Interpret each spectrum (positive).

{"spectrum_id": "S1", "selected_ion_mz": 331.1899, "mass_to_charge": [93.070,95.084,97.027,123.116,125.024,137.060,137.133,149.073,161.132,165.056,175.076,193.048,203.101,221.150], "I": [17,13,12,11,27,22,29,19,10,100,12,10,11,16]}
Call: By mass alone: 137.133 C10H17+, 93.070 C7H9+. No confident formula. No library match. tR 360 s.

{"spectrum_id": "S2", "selected_ion_mz": 317.2093, "mass_to_charge": [79.063,117.070,123.119,147.076,147.115,175.148,189.129,191.105,221.006,225.127,242.133,271.203,299.202,317.207], "I": [11,11,23,11,10,9,20,14,12,11,10,100,37,72], "assignment": ["","C9H9+","","","C11H15+","C13H19+","C13H17O+","C12H15O2+","","","","C19H27O+ (loss of CH2O2)","C20H27O2+ (loss of H2O)","C20H29O3+ precursor"]}
Call: Ion C20H29O3+, likely [M+H]+ of C20H28O3; structure open. (p = 0.72). tR 363 s.

{"spectrum_id": "S3", "selected_ion_mz": 348.2169, "mass_to_charge": [95.085,135.045,137.132,163.038,165.053,177.054,192.064,193.048,203.105,217.083,285.185,295.167,313.179,331.186], "I": [54,34,100,56,54,44,37,37,35,41,33,44,58,89], "assignment": ["C7H11+","C8H7O2+","C10H17+","C9H7O3+","C9H9O3+","C10H9O3+","C10H10NO3+","C10H9O4+","C13H15O2+","C13H13O3+","C19H25O2+ (loss of CH5NO2)","C20H23O2+ (loss of 2 H2O + NH3)","C20H25O3+ (loss of H2O + NH3)","C20H27O4+ (loss of NH3)"]}
Call: Tentative composition C20H30NO4+. (p = 0.82). tR 365 s.

{"spectrum_id": "S4", "selected_ion_mz": 348.2161, "mass_to_charge": [95.085,123.116,135.045,137.132,163.039,165.056,181.047,192.066,193.047,231.101,257.118,295.167,313.176,331.190], "I": [65,39,41,83,54,100,38,38,44,51,38,54,58,85], "assignment": ["C7H11+","C9H15+","C8H7O2+","C10H17+","C9H7O3+","","","C10H10NO3+","","C14H15O3+","","C20H23O2+ (loss of 2 H2O + NH3)","C20H25O3+ (loss of H2O + NH3)","C20H27O4+ (loss of NH3)"]}
Call: Tentative composition C20H30NO4+. (p = 0.82). tR 366 s.

{"spectrum_id": "S5", "selected_ion_mz": 348.2167, "mass_to_charge": [95.085,137.130,165.052,175.074,177.053,192.066,193.053,213.089,215.106,231.099,257.113,295.167,313.178,331.184], "I": [37,40,100,29,33,32,32,29,43,52,50,36,74,87], "assignment": ["C7H11+","","C9H9O3+","C11H11O2+","C10H9O3+","C10H10NO3+","","","C14H15O2+","C14H15O3+","","C20H23O2+ (loss of 2 H2O + NH3)","C20H25O3+ (loss of H2O + NH3)",""]}
Call: Tentative composition C20H30NO4+. A better scan would help confirm this. (p = 0.80). tR 366 s.

{"spectrum_id": "S6", "selected_ion_mz": 348.2163, "mass_to_charge": [95.084,109.100,137.058,137.132,163.039,165.052,177.053,215.108,243.098,249.112,257.190,295.165,313.178,331.189], "I": [43,33,24,55,24,51,25,33,28,26,29,38,36,100], "assignment": ["C7H11+","C8H13+","C8H9O2+","C10H17+","C9H7O3+","","C10H9O3+","C14H15O2+","","C14H17O4+ (loss of C6H13N)","C18H25O+ (loss of C2H5NO3)","","C20H25O3+ (loss of H2O + NH3)","C20H27O4+ (loss of NH3)"]}
Call: Tentative composition C20H30NO4+. (p = 0.52). tR 367 s.

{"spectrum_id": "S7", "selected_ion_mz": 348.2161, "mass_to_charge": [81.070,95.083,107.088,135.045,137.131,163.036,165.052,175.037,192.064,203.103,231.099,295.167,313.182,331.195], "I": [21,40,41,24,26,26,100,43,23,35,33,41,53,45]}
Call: Tentative composition C20H30NO4+. A better scan would help confirm this. tR 367 s.

{"spectrum_id": "S8", "selected_ion_mz": 317.2110, "mass_to_charge": [95.083,137.131,161.060,163.075,175.072,177.098,189.088,201.088,203.111,215.105,217.120,243.132,255.215,299.200], "I": [5,22,22,9,11,5,5,5,15,5,13,10,5,100], "assignment": ["","C10H17+","C10H9O2+","C10H11O2+","","","","","","C14H15O2+","C14H17O2+","","","C20H27O2+ (loss of H2O)"]}
Call: Ion C20H29O3+, likely [M+H]+ of C20H28O3; structure open. (p = 0.86). tR 379 s.

{"spectrum_id": "S9", "selected_ion_mz": 317.2103, "mass_to_charge": [81.069,95.084,109.101,137.132,161.061,163.074,187.074,201.090,203.108,215.105,217.120,229.119,243.138,299.199], "I": [3,4,4,17,19,6,4,4,5,3,5,5,4,100], "assignment": ["","","","C10H17+","C10H9O2+","C10H11O2+","","C13H13O2+","C13H15O2+","","C14H17O2+","","","C20H27O2+ (loss of H2O)"]}
Call: Ion C20H29O3+, likely [M+H]+ of C20H28O3; structure open. (p = 0.83). tR 380 s.
Candidates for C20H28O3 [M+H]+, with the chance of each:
  CC1=C2C=C3CCC4C(C)(C)CCCC4(C)C3CC2(O)OC1=O, p=0.08
  CC1C2=CC(=O)OC2=CC2C1CC(O)C1C(C)(C)CCCC21C, p=0.05
  CC1(C)CCCC2(C)C3C=C4OC(=O)C=C4C(C)(O)C3CCC12, p=0.05
  something else, p=0.82

{"spectrum_id": "S10", "selected_ion_mz": 317.2109, "mass_to_charge": [95.086,133.065,137.132,161.060,163.076,175.075,201.089,203.106,215.106,217.119,229.121,243.137,299.199,300.201], "I": [6,3,17,28,6,9,5,6,4,7,4,4,100,4], "assignment": ["C7H11+","","C10H17+","C10H9O2+","C10H11O2+","C11H11O2+","C13H13O2+","C13H15O2+","","","C15H17O2+ (loss of C5H12O)","","C20H27O2+ (loss of H2O)",""]}
Call: Ion C20H29O3+, likely [M+H]+ of C20H28O3; structure open. (p = 0.83). tR 383 s.
Candidates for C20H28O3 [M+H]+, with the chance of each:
  CC1=C2C=C3CCC4C(C)(C)CCCC4(C)C3CC2(O)OC1=O, p=0.08
  CC1C2=CC(=O)OC2=CC2C1CC(O)C1C(C)(C)CCCC21C, p=0.05
  CC1(C)CCCC2(C)C3C=C4OC(=O)C=C4C(C)(O)C3CCC12, p=0.04
  something else, p=0.83

{"spectrum_id": "S11", "selected_ion_mz": 317.2097, "mass_to_charge": [81.071,137.136,161.061,175.076,177.087,189.090,201.091,203.100,215.104,215.147,217.123,231.147,243.146,299.200], "I": [9,37,26,8,5,8,5,9,18,5,10,10,5,100], "assignment": ["C6H9+","","C10H9O2+","C11H11O2+","","C12H13O2+","C13H13O2+","","C14H15O2+","","C14H17O2+","","","C20H27O2+ (loss of H2O)"]}
Call: Ion C20H29O3+, likely [M+H]+ of C20H28O3; structure open. (p = 0.77). tR 386 s.

{"spectrum_id": "S12", "selected_ion_mz": 347.2208, "mass_to_charge": [95.086,123.116,133.066,149.060,159.043,161.060,173.061,175.075,177.055,201.089,213.092,215.106,227.107,297.184], "I": [19,21,24,31,20,65,20,64,100,23,37,35,35,63], "assignment": ["C7H11+","C9H15+","C9H9O+","C9H9O2+","C10H7O2+","C10H9O2+","C11H9O2+","C11H11O2+","C10H9O3+","C13H13O2+","","C14H15O2+","","C20H25O2+ (loss of CH6O2)"]}
Call: Tentative composition C21H31O4+. (p = 0.64). tR 397 s.

{"spectrum_id": "S13", "selected_ion_mz": 347.2210, "mass_to_charge": [123.117,133.066,149.060,159.045,161.060,175.074,177.055,187.075,201.088,213.092,215.106,227.107,297.183,315.196], "I": [21,18,24,18,68,82,100,26,19,20,39,25,71,26], "assignment": ["C9H15+","C9H9O+","C9H9O2+","C10H7O2+","C10H9O2+","C11H11O2+","C10H9O3+","C12H11O2+","C13H13O2+","","C14H15O2+","","C20H25O2+ (loss of CH6O2)","C20H27O3+ (loss of CH4O)"]}
Call: Tentative composition C21H31O4+. (p = 0.64). tR 398 s.

{"spectrum_id": "S14", "selected_ion_mz": 347.2213, "mass_to_charge": [123.117,159.043,161.060,175.075,177.054,187.076,191.070,201.092,213.090,215.107,227.106,241.124,297.183,315.194], "I": [16,16,47,59,100,18,20,17,21,27,29,18,74,24], "assignment": ["C9H15+","C10H7O2+","C10H9O2+","C11H11O2+","C10H9O3+","C12H11O2+","C11H11O3+","C13H13O2+","","C14H15O2+","","","C20H25O2+ (loss of CH6O2)","C20H27O3+ (loss of CH4O)"]}
Call: Tentative composition C21H31O4+. (p = 0.64). tR 399 s.

{"spectrum_id": "S15", "selected_ion_mz": 347.2217, "mass_to_charge": [123.117,149.060,159.044,161.058,175.075,177.054,187.075,191.070,201.090,213.090,215.106,227.106,241.121,297.183], "I": [21,31,21,48,68,100,26,20,24,28,27,35,20,75], "assignment": ["C9H15+","C9H9O2+","C10H7O2+","C10H9O2+","C11H11O2+","C10H9O3+","C12H11O2+","C11H11O3+","C13H13O2+","","C14H15O2+","","","C20H25O2+ (loss of CH6O2)"]}
Call: Tentative composition C21H31O4+. (p = 0.64). tR 400 s.

{"spectrum_id": "S16", "selected_ion_mz": 347.2215, "mass_to_charge": [123.116,149.059,161.059,175.075,177.054,187.074,191.068,201.090,213.090,215.106,227.107,241.122,297.183,315.197], "I": [20,30,65,67,98,29,29,22,24,27,38,25,100,18], "assignment": ["C9H15+","C9H9O2+","C10H9O2+","C11H11O2+","C10H9O3+","C12H11O2+","C11H11O3+","C13H13O2+","","C14H15O2+","","","C20H25O2+ (loss of CH6O2)","C20H27O3+ (loss of CH4O)"]}
Call: Tentative composition C21H31O4+. (p = 0.64). tR 400 s.

{"spectrum_id": "S17", "selected_ion_mz": 347.2215, "mass_to_charge": [123.116,149.059,161.059,175.076,177.054,187.075,189.091,201.091,213.089,215.106,227.106,241.122,297.183,315.194], "I": [20,27,60,55,100,24,17,21,23,24,40,17,81,19], "assignment": ["C9H15+","C9H9O2+","C10H9O2+","C11H11O2+","C10H9O3+","C12H11O2+","C12H13O2+","C13H13O2+","","C14H15O2+","","","C20H25O2+ (loss of CH6O2)","C20H27O3+ (loss of CH4O)"]}
Call: Tentative composition C21H31O4+. (p = 0.64). tR 401 s.

{"spectrum_id": "S18", "selected_ion_mz": 313.1789, "mass_to_charge": [91.058,105.071,109.065,145.099,169.099,171.080,183.118,207.115,209.136,211.113,225.130,267.167,295.166,313.179], "I": [15,13,13,15,15,28,28,36,14,16,25,20,14,100], "assignment": ["","C8H9+","C7H9O+","C11H13+","C13H13+","C12H11O+","C14H15+","C16H15+","","C15H15O+","","","C20H23O2+ (loss of H2O)","C20H25O3+ precursor"]}
Call: Tentative composition C20H25O3+. (p = 0.84). tR 403 s.

{"spectrum_id": "S19", "selected_ion_mz": 313.1792, "mass_to_charge": [121.064,123.046,123.081,145.102,155.089,163.117,171.081,197.094,197.126,207.118,211.111,267.174,295.173,313.179], "I": [24,15,26,17,22,17,33,15,16,28,16,21,20,100], "assignment": ["C8H9O+","","C8H11O+","C11H13+","","","C12H11O+","C14H13O+","","C16H15+","C15H15O+","C19H23O+ (loss of CH2O2)","","C20H25O3+ precursor"]}
Call: Composition C20H25O3+; not identified further. A better scan would help confirm this. (p = 0.96). tR 404 s.

{"spectrum_id": "S20", "selected_ion_mz": 308.2588, "mass_to_charge": [90.859,95.085,135.119,137.134,149.132,159.115,163.146,175.108,187.143,215.177,229.193,255.206,273.219,291.228], "I": [14,51,17,16,14,29,14,14,14,32,100,77,54,30], "assignment": ["","C7H11+","","","C11H17+","C12H15+","C12H19+","","","C16H23+ (loss of C3H11NO2)","C17H25+ (loss of C2H9NO2)","","C19H29O+ (loss of H2O + NH3)","C19H31O2+ (loss of NH3)"]}
Call: Ion C19H34NO2+, likely [M+NH4]+ of C19H30O2; structure open. A better scan would help confirm this. (p = 0.73). tR 405 s.

{"spectrum_id": "S21", "selected_ion_mz": 313.1790, "mass_to_charge": [105.069,121.069,123.078,145.098,171.079,181.104,193.098,207.116,209.133,211.109,225.124,267.170,295.168,313.176], "I": [31,19,26,18,41,19,21,24,19,26,18,20,28,100], "assignment": ["C8H9+","","C8H11O+","","C12H11O+","","","C16H15+","C16H17+","C15H15O+","","","C20H23O2+ (loss of H2O)","C20H25O3+ precursor"]}
Call: Ion C20H25O3+, likely [M+H]+ of C20H24O3; structure open. (p = 0.70). tR 406 s.

{"spectrum_id": "S22", "selected_ion_mz": 313.1786, "mass_to_charge": [119.083,121.060,123.080,131.033,149.059,157.103,171.081,181.099,183.086,207.117,212.120,238.092,271.135,313.180], "I": [10,21,19,10,17,21,24,19,10,37,16,11,11,100], "assignment": ["","","C8H11O+","","C9H9O2+","","C12H11O+","C14H13+","","C16H15+","","","C17H19O3+ (loss of C3H6)","C20H25O3+ precursor"]}
Call: Tentative composition C20H25O3+. (p = 0.82). tR 407 s.

{"spectrum_id": "S23", "selected_ion_mz": 308.2572, "mass_to_charge": [95.046,95.087,113.060,121.098,149.130,185.129,189.127,213.167,215.177,229.194,245.227,255.210,273.217,291.234], "I": [10,13,19,11,31,13,17,12,13,100,14,73,98,18], "assignment": ["","C7H11+","C6H9O2+","","","","","","C16H23+ (loss of C3H11NO2)","C17H25+ (loss of C2H9NO2)","C18H29+ (loss of CH5NO2)","C19H27+ (loss of 2 H2O + NH3)","","C19H31O2+ (loss of NH3)"]}
Call: Ion C19H34NO2+, likely [M+NH4]+ of C19H30O2; structure open. (p = 0.77). tR 407 s.

{"spectrum_id": "S24", "selected_ion_mz": 308.2578, "mass_to_charge": [95.084,109.100,113.060,145.100,149.133,163.150,175.150,199.152,215.178,229.194,245.224,255.210,273.219,291.234], "I": [16,22,21,10,24,10,13,17,14,100,11,47,84,28], "assignment": ["C7H11+","C8H13+","C6H9O2+","C11H13+","C11H17+","","","","C16H23+ (loss of C3H11NO2)","C17H25+ (loss of C2H9NO2)","C18H29+ (loss of CH5NO2)","C19H27+ (loss of 2 H2O + NH3)","C19H29O+ (loss of H2O + NH3)","C19H31O2+ (loss of NH3)"]}
Call: Ion C19H34NO2+, likely [M+NH4]+ of C19H30O2; structure open. (p = 0.76). tR 408 s.

{"spectrum_id": "S25", "selected_ion_mz": 308.2574, "mass_to_charge": [95.089,113.060,121.099,149.131,161.134,163.146,173.132,191.179,215.180,229.193,245.227,255.209,273.218,291.231], "I": [18,14,13,13,11,16,14,13,11,100,16,39,61,16], "assignment": ["","C6H9O2+","C9H13+","C11H17+","","","","C14H23+","C16H23+ (loss of C3H11NO2)","C17H25+ (loss of C2H9NO2)","C18H29+ (loss of CH5NO2)","C19H27+ (loss of 2 H2O + NH3)","C19H29O+ (loss of H2O + NH3)","C19H31O2+ (loss of NH3)"]}
Call: Ion C19H34NO2+, likely [M+NH4]+ of C19H30O2; structure open. (p = 0.77). tR 408 s.

{"spectrum_id": "S26", "selected_ion_mz": 308.2574, "mass_to_charge": [81.075,93.070,95.087,107.088,109.105,147.116,173.129,175.151,199.146,213.157,229.193,255.213,273.219,291.225], "I": [11,10,24,12,11,13,12,11,11,10,100,84,68,23], "assignment": ["","C7H9+","C7H11+","","","C11H15+","","","","","C17H25+ (loss of C2H9NO2)","C19H27+ (loss of 2 H2O + NH3)","C19H29O+ (loss of H2O + NH3)",""]}
Call: Ion C19H34NO2+, likely [M+NH4]+ of C19H30O2; structure open. (p = 0.78). tR 409 s.

{"spectrum_id": "S27", "selected_ion_mz": 308.2564, "mass_to_charge": [79.056,81.070,95.086,131.086,135.118,147.115,149.133,159.118,171.125,173.133,229.195,255.209,263.241,273.220], "I": [8,19,19,11,14,14,22,21,8,14,100,82,10,72], "assignment": ["C6H7+","C6H9+","C7H11+","C10H11+","C10H15+","C11H15+","C11H17+","C12H15+","","","C17H25+ (loss of C2H9NO2)","C19H27+ (loss of 2 H2O + NH3)","","C19H29O+ (loss of H2O + NH3)"]}
Call: Ion C19H34NO2+, likely [M+NH4]+ of C19H30O2; structure open. (p = 0.78). tR 410 s.

{"spectrum_id": "S28", "selected_ion_mz": 313.1799, "mass_to_charge": [121.063,123.080,145.102,155.085,169.100,171.080,183.115,197.133,207.114,225.125,253.122,267.174,295.167,313.178], "I": [15,15,17,13,15,20,15,14,20,21,14,22,36,100], "assignment": ["C8H9O+","C8H11O+","C11H13+","C12H11+","C13H13+","C12H11O+","C14H15+","C15H17+","C16H15+","C16H17O+ (loss of C4H8O2)","C17H17O2+ (loss of C3H8O)","C19H23O+ (loss of CH2O2)","C20H23O2+ (loss of H2O)","C20H25O3+ precursor"]}
Call: Composition C20H25O3+; not identified further. A better scan would help confirm this. (p = 0.97). tR 424 s.

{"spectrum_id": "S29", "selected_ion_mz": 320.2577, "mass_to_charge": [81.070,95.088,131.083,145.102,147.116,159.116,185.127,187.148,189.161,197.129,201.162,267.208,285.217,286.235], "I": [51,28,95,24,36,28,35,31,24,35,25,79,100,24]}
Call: Ion C20H34NO2+, likely [M+NH4]+ of C20H30O2; structure open. tR 428 s.

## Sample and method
Source: Euphorbia abdelkuri
Acquired on: Maxis II q-TOF
Preparation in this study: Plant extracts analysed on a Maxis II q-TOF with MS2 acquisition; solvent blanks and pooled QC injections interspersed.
Dataset: Various plant parts
Keywords: Euphorbia, LC-MS
